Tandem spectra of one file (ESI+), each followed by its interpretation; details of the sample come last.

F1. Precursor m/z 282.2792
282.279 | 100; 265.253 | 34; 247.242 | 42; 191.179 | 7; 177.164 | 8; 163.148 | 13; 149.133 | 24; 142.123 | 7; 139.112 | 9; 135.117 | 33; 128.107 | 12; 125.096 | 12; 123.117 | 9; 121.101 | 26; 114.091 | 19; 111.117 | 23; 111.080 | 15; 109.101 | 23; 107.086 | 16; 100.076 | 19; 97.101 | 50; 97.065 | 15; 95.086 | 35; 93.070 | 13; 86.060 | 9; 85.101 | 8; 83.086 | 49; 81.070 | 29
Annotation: Neutral losses: NH3 to 265.253, H2O + NH3 to 247.242. A weak lead: FA 18:1 amide, C18H35NO, [M+H]+. RT = 11.3 min

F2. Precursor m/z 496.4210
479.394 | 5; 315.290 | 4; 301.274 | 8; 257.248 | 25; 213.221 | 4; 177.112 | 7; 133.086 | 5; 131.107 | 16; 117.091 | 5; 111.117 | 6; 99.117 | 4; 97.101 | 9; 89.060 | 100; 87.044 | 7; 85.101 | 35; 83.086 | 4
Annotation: [M+NH4]+ of C26H54O7; a weak lead is 3,6,9,12,15,18-Hexaoxadotriacontan-1-ol, CCCCCCCCCCCCCCOCCOCCOCCOCCOCCOCCO or something close to it. RT = 11.3 min.
Candidates for C26H54O7 [M+NH4]+, with the chance of each: 29% 3,6,9,12,15,18-Hexaoxadotriacontan-1-ol, CCCCCCCCCCCCCCOCCOCCOCCOCCOCCOCCO | 4% CCCCCCCCCCCCOCCOCCOCCOCCOCC(C)OCC(C)O (in silico) | 67% none of these

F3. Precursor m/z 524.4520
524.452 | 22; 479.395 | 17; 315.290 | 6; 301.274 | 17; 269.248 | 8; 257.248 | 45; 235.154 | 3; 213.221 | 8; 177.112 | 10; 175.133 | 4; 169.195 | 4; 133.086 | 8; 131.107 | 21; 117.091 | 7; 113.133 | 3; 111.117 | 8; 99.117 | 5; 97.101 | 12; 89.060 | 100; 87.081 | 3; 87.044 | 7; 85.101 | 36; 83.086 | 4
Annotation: Neutral losses: C2H7N to 479.395. C28H62NO7+; most likely C28H58O7 as [M+NH4]+. No structure assigned. Likely class: Organooxygen compounds. RT = 11.3 min.
Candidates for C28H58O7 [M+NH4]+, with the chance of each: 18% CCCCCCCCCCCCOCCOCCOCCOCCOCCOCCOCCCC | 82% none of these

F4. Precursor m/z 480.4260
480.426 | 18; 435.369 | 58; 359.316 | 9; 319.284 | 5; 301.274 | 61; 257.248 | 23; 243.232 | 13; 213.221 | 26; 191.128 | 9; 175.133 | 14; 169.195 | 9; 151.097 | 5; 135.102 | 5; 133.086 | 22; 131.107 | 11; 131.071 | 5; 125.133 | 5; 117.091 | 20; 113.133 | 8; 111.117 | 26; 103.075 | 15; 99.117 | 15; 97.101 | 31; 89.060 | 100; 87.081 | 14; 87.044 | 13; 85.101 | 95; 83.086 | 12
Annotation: Neutral losses: C2H7N to 435.369. [M+NH4]+ of C26H54O6; a weak lead is CCCCCCCCOCCOCCOCCOCCOCCOCCCCCCCC or something close to it. RT = 11.3 min

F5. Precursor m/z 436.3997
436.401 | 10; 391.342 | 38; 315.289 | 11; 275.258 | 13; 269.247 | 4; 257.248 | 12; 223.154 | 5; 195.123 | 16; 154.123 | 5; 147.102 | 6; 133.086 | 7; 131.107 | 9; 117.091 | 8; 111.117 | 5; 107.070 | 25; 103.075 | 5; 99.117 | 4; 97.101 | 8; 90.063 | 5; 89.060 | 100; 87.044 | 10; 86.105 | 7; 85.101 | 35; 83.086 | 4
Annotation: Neutral losses: C2H7N to 391.342. [M+NH4]+ of C24H50O5; a weak lead is 2-[2-[2-(2-hexadecoxyethoxy)ethoxy]ethoxy]ethanol, CCCCCCCCCCCCCCCCOCCOCCOCCOCCO or something close to it. Likely class: Organooxygen compounds. RT = 11.3 min.
Candidates for C24H50O5 [M+NH4]+, with the chance of each: 59% 2-[2-[2-(2-hexadecoxyethoxy)ethoxy]ethoxy]ethanol, CCCCCCCCCCCCCCCCOCCOCCOCCOCCO | 41% none of these

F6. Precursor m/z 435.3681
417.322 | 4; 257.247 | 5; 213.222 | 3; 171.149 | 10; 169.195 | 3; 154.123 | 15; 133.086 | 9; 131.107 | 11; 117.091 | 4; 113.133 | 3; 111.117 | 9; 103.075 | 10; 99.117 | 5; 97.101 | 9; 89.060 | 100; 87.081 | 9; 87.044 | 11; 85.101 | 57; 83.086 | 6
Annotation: Best ion formula, uncertain: C24H51O6+. RT = 11.4 min

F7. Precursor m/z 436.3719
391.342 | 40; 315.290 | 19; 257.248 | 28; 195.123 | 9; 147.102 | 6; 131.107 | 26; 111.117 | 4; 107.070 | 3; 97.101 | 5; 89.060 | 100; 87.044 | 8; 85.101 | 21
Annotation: Best ion formula, uncertain: C24H51O6+. What was isolated is the M+1 isotope of that ion. RT = 11.4 min

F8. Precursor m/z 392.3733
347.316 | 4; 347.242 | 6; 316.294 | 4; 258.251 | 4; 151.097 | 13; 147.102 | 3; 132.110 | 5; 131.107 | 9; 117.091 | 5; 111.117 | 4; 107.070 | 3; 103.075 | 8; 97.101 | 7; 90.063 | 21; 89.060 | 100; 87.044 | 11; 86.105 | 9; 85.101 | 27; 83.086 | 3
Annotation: Best ion formula, uncertain: C22H50NO4+. RT = 11.4 min

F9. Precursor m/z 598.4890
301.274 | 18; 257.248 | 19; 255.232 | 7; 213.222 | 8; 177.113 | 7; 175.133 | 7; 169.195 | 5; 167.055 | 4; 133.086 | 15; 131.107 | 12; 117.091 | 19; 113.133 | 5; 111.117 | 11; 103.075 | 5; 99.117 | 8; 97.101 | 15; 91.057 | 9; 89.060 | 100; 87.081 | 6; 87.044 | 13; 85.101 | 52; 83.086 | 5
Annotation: C31H68NO9+; most likely C31H64O9 as [M+NH4]+. No structure assigned. Likely class: Organooxygen compounds. RT = 11.4 min.
Candidates for C31H64O9 [M+NH4]+, with the chance of each: 9% CCCCCCCCCCCCOCCOCCOCCOCCOCCOCCOCCOCCOC(C)C | 4% CCCCCCCCCCCCOCC(C)OCC(C)OCC(C)OCCOCCOCCOCCOCCO | 87% none of these

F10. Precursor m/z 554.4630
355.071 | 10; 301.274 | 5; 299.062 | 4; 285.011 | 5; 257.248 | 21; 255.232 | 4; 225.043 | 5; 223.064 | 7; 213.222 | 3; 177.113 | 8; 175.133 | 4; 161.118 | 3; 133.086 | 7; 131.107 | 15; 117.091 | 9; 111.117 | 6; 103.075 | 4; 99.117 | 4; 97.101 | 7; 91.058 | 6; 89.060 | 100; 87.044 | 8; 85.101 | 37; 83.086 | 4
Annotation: C29H64NO8+; most likely C29H60O8 as [M+NH4]+. No structure assigned. Likely class: Organooxygen compounds. RT = 11.4 min.
Candidates for C29H60O8 [M+NH4]+, with the chance of each: 30% CCCCCCCCCCCCOCCOCCOCCOCCOCCOCCOCCOC(C)C | 6% CCCCCCCCCCCCOCCOCCOCCOCCOCCOCCOCCOCCC (in silico) | 64% none of these

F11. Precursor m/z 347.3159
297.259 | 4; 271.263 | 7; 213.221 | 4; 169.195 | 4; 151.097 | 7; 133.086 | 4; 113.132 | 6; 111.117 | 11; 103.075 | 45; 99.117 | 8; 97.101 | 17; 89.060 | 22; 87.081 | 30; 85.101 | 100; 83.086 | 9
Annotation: C20H43O4+; most likely C20H42O4 as [M+H]+. No structure assigned. RT = 11.4 min.
Candidates for C20H42O4 [M+H]+, with the chance of each: 16% 2-[2-(2-tetradecoxyethoxy)ethoxy]ethanol, CCCCCCCCCCCCCCOCCOCCOCCO | 5% CCCCCCCCCCCCOCCOCC(C)OCC(C)O (in silico) | 79% none of these

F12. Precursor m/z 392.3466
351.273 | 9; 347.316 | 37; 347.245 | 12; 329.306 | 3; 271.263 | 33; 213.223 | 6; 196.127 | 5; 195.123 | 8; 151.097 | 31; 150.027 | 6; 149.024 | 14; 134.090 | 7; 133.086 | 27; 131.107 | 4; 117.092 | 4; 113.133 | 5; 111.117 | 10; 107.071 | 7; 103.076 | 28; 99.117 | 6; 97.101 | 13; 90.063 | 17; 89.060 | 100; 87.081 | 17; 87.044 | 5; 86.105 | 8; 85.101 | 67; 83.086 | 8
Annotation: Best ion formula, uncertain: C22H47O5+. What was isolated is the M+1 isotope of that ion. RT = 11.4 min

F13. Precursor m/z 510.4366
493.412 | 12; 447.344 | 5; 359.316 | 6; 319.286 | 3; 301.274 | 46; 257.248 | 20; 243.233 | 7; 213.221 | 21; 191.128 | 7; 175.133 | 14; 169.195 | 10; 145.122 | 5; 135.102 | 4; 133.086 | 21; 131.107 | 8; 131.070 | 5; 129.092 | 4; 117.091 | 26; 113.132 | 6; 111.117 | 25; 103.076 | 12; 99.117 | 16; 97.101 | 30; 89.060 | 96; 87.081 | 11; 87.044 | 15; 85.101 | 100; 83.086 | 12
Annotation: [M+NH4]+ of C27H56O7; a weak lead is CCCCCCCCCCCCCCCOCCOCCOCCOCCOCCOCCO or something close to it. Likely class: Organooxygen compounds. RT = 11.5 min

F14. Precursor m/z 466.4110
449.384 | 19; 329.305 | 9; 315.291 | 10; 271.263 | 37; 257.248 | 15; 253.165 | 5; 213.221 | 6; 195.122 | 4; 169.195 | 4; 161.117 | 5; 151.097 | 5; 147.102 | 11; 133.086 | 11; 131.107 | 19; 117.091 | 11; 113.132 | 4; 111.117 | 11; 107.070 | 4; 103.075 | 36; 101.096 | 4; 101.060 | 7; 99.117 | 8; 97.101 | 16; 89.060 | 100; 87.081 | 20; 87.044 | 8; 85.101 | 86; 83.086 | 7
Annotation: Neutral losses: NH3 to 449.384. C25H56NO6+; most likely C25H52O6 as [M+NH4]+. No structure assigned. A better scan would help confirm this. RT = 11.6 min.
Candidates for C25H52O6 [M+NH4]+, with the chance of each: 9% CCCCCCCCCCCCOCCOCCOCC(C)OCC(C)OCC(C)O (in silico) | 5% CCCCCCCCCCCCOCC(C)OCC(C)OCC(C)OCCOCCO | 86% none of these

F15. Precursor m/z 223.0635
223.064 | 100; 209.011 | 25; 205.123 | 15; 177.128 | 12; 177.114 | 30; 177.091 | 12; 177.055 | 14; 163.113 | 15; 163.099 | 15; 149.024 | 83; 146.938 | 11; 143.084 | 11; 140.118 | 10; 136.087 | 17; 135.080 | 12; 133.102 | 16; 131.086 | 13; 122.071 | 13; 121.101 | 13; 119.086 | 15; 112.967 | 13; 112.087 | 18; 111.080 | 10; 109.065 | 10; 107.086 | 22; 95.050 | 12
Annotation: Fragments with one fitting formula: 136.087 C7H10N3+, 131.086 C10H11+, 122.071 C6H8N3+, 119.086 C9H11+, 107.086 C8H11+. RT = 11.6 min

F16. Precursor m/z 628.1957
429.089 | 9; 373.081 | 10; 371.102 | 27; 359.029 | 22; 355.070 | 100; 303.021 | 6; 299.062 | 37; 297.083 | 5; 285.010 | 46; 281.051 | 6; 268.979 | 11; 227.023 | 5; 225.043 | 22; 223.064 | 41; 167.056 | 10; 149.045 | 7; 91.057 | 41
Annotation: Reads as siloxane background ion. RT = 11.7 min

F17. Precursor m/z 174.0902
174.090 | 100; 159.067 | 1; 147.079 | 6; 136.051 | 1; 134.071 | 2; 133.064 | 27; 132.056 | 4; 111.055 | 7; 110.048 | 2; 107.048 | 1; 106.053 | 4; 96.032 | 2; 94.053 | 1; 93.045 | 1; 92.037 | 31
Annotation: Neutral losses: HCN to 147.079. Fragments with one fitting formula: 134.071 C7H8N3+, 132.056 C7H6N3+. RT = 11.7 min

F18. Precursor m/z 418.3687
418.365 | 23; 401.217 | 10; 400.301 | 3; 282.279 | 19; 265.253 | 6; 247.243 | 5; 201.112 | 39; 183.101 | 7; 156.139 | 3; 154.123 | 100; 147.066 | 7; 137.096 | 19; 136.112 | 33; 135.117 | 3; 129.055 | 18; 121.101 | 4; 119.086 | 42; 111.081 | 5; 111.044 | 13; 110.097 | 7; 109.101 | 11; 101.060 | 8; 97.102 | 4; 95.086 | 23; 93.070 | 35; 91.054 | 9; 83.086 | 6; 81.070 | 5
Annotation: Best ion formula, uncertain: C27H48NO2+. RT = 11.8 min

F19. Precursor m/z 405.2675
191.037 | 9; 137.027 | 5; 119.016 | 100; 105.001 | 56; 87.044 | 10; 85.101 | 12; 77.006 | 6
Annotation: C21H41O5S+; most likely C21H40O5S as [M+H]+. No structure assigned. RT = 11.9 min

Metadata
Source given for the study: environmental samples
Acquired on: Q Exactive
Study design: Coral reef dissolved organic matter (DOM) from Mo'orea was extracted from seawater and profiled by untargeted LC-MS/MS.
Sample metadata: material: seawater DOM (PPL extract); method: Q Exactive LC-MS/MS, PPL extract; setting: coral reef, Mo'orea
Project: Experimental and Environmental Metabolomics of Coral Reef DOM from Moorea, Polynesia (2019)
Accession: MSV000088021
